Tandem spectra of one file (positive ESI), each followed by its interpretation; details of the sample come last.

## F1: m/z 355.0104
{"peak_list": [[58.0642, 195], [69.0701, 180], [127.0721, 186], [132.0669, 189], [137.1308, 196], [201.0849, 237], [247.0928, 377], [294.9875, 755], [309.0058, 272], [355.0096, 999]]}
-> Neutral losses: CH2O2 to 309.0058. Small ions: 69.0701 C5H9+, 58.0642 C3H8N+.

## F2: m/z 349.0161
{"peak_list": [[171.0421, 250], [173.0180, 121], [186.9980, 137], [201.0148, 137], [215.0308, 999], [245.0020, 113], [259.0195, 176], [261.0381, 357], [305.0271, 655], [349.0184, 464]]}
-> Neutral losses: CO2 to 305.0271.

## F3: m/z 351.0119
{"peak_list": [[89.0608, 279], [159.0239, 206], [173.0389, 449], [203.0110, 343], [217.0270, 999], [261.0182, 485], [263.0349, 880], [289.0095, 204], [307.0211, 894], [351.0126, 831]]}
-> Neutral losses: CO2 to 307.0211.

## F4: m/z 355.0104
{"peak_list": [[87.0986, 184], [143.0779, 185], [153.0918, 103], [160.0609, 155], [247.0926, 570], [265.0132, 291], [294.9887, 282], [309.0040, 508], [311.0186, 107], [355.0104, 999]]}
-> Neutral losses: CH2O2 to 309.0040, C2H4O2 to 294.9887. Small ions: 153.0918 C9H13O2+.

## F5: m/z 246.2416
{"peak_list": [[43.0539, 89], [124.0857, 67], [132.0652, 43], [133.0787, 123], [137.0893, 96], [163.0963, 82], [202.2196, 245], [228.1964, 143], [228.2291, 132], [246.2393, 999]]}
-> Small ions: 43.0539 C3H7+.

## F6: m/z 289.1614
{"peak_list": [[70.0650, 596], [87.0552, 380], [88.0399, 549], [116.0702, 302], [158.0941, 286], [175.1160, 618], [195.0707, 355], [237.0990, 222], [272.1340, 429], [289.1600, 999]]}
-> Neutral losses: NH3 to 272.1340. Small ions: 116.0702 C5H10NO2+, 88.0399 C3H6NO2+, 87.0552 C3H7N2O+, 70.0650 C4H8N+. Commonly read as 70.0650 (proline immonium), though other structures fit.

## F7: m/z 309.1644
{"peak_list": [[81.0327, 361, "C5H5O+"], [84.0809, 999, "C5H10N+"], [85.0291, 333, "C4H5O2+"], [111.0436, 501, "C6H7O2+ (C6H18N2O5 lost)"], [128.0706, 718, "C6H10NO2+ (C6H15NO5 lost)"], [130.0845, 416], [139.1130, 305], [164.1050, 262], [256.1160, 351, "C12H18NO5+ (2 H2O + NH3 lost)"], [291.1500, 270]]}
-> [M+H]+ of C12H24N2O7; best candidate, uncertain: fructosyl-lysine, NC(CCCCNCC(=O)C(O)C(O)C(O)CO)C(=O)O. Likely class: Carboxylic acids and derivatives.
Candidates for C12H24N2O7 [M+H]+, with the chance of each: fructosyl-lysine, NC(CCCCNCC(=O)C(O)C(O)C(O)CO)C(=O)O: 58%; none of these: 42%

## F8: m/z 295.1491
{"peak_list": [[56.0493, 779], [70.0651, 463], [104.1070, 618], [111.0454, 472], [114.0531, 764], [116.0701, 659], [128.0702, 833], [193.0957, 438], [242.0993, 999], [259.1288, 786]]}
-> Neutral losses: 2 H2O to 259.1288. Small ions: 116.0701 C5H10NO2+, 104.1070 C5H14NO+, 70.0651 C4H8N+, 56.0493 C3H6N+. Commonly read as 104.1070 (choline), 70.0651 (proline immonium), though other structures fit.

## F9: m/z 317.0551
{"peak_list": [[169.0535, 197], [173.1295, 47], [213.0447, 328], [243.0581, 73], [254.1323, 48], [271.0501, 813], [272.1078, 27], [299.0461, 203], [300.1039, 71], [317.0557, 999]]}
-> Neutral losses: H2O to 299.0461, CH2O2 to 271.0501. Ranked ion formulas (unconfirmed): C10H13N4O6S+ (score 0.18, explains 57%).

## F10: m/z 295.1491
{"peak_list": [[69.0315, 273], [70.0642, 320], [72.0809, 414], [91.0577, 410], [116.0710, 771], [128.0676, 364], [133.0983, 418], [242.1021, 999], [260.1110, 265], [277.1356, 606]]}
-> The ion is C11H23N2O7+.

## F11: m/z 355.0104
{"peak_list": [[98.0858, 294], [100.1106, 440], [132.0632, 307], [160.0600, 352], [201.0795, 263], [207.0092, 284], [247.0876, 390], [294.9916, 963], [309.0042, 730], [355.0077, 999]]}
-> Neutral losses: CH2O2 to 309.0042.

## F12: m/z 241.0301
{"peak_list": [[47.0383, 516], [57.0704, 361, "C4H9+ (C2H4N2O4S2 lost)"], [73.0382, 647], [74.0234, 999, "C2H4NO2+ (C4H9NO2S2 lost)"], [88.0389, 298, "C3H6NO2+ (C3H7NO2S2 lost)"], [92.9678, 375], [120.0112, 972, "C3H6NO2S+ (C3H7NO2S lost)"], [122.0270, 817, "C3H8NO2S+ (C3H5NO2S lost)"], [127.0853, 145], [151.9793, 169]]}
-> [M+H]+ of C6H12N2O4S2, probably Cystine, NC(CSSCC(N)C(=O)O)C(=O)O. Likely class: Carboxylic acids and derivatives.
Candidates for C6H12N2O4S2 [M+H]+, with the chance of each: Cystine, NC(CSSCC(N)C(=O)O)C(=O)O: 84%; none of these: 16%

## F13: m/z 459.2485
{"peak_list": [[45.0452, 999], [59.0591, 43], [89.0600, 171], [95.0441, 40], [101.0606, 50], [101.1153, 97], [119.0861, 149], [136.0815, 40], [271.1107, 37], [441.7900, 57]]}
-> Small ions: 119.0861 C9H11+, 89.0600 C4H9O2+. Commonly read as 89.0600 (polyethylene glycol unit), though other structures fit.

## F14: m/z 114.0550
{"peak_list": [[41.0386, 91, "C3H5+ (C2H3NO2 lost)"], [44.0196, 23], [44.0490, 74, "C2H6N+ (C3H2O2 lost)"], [56.0498, 999, "C3H6N+ (C2H2O2 lost)"], [58.0281, 154, "C2H4NO+ (C3H4O lost)"], [59.0134, 346, "C2H3O2+ (C3H5N lost)"], [68.9832, 55], [77.0405, 65], [79.0530, 69], [86.0601, 319, "C4H8NO+ (CO lost)"]]}
-> Likely formula C5H7NO2 ([M+H]+, ion C5H8NO2+).
Candidates for C5H7NO2 [M+H]+, with the chance of each: N-Methylsuccinimide, CN1C(=O)CCC1=O: 34%; 2-ethylidene-1,3-oxazolidin-4-one, CC=C1NC(=O)CO1: 3%; none of these: 63%

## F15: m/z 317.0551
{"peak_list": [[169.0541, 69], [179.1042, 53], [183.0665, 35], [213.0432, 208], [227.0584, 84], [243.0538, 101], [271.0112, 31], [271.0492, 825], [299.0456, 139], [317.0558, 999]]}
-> Neutral losses: H2O to 299.0456, CH2O2 to 271.0492, C2H2O3 to 243.0538. Ranked ion formulas (unconfirmed): C10H13N4O6S+ (score 0.28, explains 70%); C12H15Cl2N4O2+ (score 0.10, explains 66%).

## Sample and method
Sample origin: Homo sapiens
Mass spectrometer: 6545 Q-TOF LC/MS
Project: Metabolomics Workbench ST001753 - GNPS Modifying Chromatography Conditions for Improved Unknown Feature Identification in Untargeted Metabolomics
